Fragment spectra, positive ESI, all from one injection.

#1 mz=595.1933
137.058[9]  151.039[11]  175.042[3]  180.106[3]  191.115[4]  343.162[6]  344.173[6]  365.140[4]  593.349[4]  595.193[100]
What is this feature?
Ion formula probably C33H32NaO9+. This ion alone may not settle the call. Retention 3.4 min.

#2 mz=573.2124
137.059[85] [C8H9O2+]  151.039[100] [C8H7O3+]  181.065[20] [C13H9O+]  187.075[15] [C12H11O2+]  213.090[20] [C14H13O2+]  215.106[19] [C14H15O2+]  219.065[20] [C12H11O4+]  259.096[15] [C15H15O4+]  297.112[21] [C18H17O4+]  375.159[18] [C24H23O4+]
What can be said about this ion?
Ion formula probably C33H33O9+. Retention 3.4 min.

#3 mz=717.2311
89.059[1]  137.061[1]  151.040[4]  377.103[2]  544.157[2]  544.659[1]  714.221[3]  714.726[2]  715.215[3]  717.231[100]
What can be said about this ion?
Ion formula C40H38NaO11+; adduct and structure open. This ion alone may not settle the call. Retention 3.4 min.
